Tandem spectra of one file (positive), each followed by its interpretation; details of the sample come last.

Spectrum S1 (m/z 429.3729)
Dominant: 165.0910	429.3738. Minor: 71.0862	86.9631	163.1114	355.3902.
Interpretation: Best ion formula, uncertain: C29H49O2+. Confidence 0.86.
Peaks:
  71.0862 C5H11+
  163.1114 C11H15O+
  165.0910 C10H13O2+
  429.3738 C29H49O2+ precursor
Possible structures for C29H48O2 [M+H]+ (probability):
  Cc1c(C)c2c(c(C)c1O)C=CC(C)(CCCC(C)CCCC(C)CCCC(C)C)O2 0.30
  Cc1c(C)c2c(c(C)c1O)CCC(C)(CCCC(C)CCCC(C)CCC1CC1C)O2 0.06
  other 0.64

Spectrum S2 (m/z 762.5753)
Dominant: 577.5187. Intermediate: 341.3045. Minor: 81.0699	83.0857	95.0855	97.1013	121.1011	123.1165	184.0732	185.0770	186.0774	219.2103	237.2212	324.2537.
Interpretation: Small ions: 121.1011 C9H13+, 95.0855 C7H11+.

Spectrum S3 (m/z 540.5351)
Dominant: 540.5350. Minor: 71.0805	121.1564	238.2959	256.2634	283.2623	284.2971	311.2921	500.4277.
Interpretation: Best ion formula, uncertain: C34H70NO3+. The call may need more than this one scan.

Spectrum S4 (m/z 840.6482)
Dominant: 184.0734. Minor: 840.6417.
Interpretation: Best ion formula, uncertain: C48H91NO8P+. This ion alone may not settle the call. Confidence 0.70.
Peaks:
  184.0734 C5H15NO4P+
  840.6417 C48H91NO8P+ precursor

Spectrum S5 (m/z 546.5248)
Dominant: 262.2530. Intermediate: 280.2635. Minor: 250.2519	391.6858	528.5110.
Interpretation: A weak lead: Cer 36:2;O2, C36H69NO3, [M+H-H2O]+. Confidence 0.63.
Peaks:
  262.2530 C18H32N+
  280.2635 C18H34NO+

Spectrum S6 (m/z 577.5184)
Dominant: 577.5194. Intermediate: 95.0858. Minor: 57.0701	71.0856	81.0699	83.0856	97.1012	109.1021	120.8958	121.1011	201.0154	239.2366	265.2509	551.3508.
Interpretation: Best ion formula, uncertain: C37H69O4+. Confidence 0.85.
Peaks:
  57.0701 C4H9+
  71.0856 C5H11+
  81.0699 C6H9+
  83.0856 C6H11+
  95.0858 C7H11+
  97.1012 C7H13+
  109.1021 C8H13+
  121.1011 C9H13+
  239.2366 C16H31O+
  577.5194 C37H69O4+ precursor

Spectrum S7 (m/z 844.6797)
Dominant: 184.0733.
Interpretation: Ion C48H95NO8P+, likely [M+H]+ of C48H94NO8P; structure open. Class: Glycerophospholipids. Confidence 0.93.
Peaks:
  184.0733 C5H15NO4P+

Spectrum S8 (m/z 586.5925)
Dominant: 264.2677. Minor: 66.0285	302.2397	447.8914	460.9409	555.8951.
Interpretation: Best ion formula, uncertain: C40H76NO+. Confidence 0.71.
Peaks:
  264.2677 C18H34N+

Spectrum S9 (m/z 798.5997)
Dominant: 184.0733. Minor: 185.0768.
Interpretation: Best ion formula, uncertain: C45H85NO8P+.
Peaks:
  184.0733 C5H15NO4P+

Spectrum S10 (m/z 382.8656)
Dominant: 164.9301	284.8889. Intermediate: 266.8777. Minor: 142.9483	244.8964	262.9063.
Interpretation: Likely inorganic or metal-containing ion. Confidence 0.80.

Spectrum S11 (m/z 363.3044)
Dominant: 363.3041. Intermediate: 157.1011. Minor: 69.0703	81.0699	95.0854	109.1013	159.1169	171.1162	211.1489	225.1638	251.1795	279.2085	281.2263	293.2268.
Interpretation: Best ion formula, uncertain: C27H39+. Confidence 0.53.
Peaks:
  69.0703 C5H9+
  81.0699 C6H9+
  95.0854 C7H11+
  109.1013 C8H13+
  157.1011 C12H13+
  159.1169 C12H15+
  171.1162 C13H15+
  211.1489 C16H19+
  225.1638 C17H21+
  251.1795 C19H23+
  281.2263 C21H29+
  293.2268 C22H29+
  363.3041 C27H39+ precursor

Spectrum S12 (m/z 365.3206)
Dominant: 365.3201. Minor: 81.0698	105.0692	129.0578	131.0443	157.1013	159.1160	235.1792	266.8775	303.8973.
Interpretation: Best ion formula, uncertain: C27H41+. The call may need more than this one scan. Confidence 0.61.
Peaks:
  81.0698 C6H9+
  105.0692 C8H9+
  157.1013 C12H13+
  159.1160 C12H15+
  365.3201 C27H41+ precursor

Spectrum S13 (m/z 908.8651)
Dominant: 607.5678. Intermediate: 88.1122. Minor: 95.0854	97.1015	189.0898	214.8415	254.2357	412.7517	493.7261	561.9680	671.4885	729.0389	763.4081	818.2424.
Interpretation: Ion formula C57H114NO6+; adduct and structure open. Class: Glycerolipids. A better scan would help confirm this. Confidence 0.98.
Peaks:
  95.0854 C7H11+
  97.1015 C7H13+
  607.5678 C39H75O4+

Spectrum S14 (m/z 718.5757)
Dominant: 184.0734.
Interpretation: [M+H]+ of PC O-32:1, C40H80NO7P. Confidence 0.99.
Peaks:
  184.0734 C5H15NO4P+

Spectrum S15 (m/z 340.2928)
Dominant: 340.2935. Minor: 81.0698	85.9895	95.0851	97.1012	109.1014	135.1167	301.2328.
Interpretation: Likely the lipid MG 18:1 (C21H40O4, [M+H-H2O]+). The selected precursor is its M+1 isotope peak. Confidence 0.87.

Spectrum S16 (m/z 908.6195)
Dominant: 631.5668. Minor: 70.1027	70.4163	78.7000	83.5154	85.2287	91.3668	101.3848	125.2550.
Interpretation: Ion C47H91NO13P+, likely [M+NH4]+ of C47H87O13P; structure open. A better scan would help confirm this. Confidence 0.72.
Peaks:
  631.5668 C41H75O4+

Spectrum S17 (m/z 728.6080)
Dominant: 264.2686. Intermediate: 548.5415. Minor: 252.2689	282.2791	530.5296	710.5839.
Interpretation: Likely the lipid HexCer 36:1;O2 (C42H81NO8, [M+H]+). Confidence 0.70.
Peaks:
  252.2689 C17H34N+
  264.2686 C18H34N+
  282.2791 C18H36NO+
  530.5296 C36H68NO+
  548.5415 C36H70NO2+

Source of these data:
Sample origin: Homo sapiens
Mass spectrometer: Thermo Q Exactive Orbitrap
Study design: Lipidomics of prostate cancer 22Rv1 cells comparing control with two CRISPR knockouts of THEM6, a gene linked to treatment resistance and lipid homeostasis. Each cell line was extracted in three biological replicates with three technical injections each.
Genotype: THEM6 knockout 2 (CRISPR)
Strain: 22Rv1
Material: prostate cancer cells
Extract: butanol-methanol 1:1
Run details: condition: 22rv1_T6_KO2
Study: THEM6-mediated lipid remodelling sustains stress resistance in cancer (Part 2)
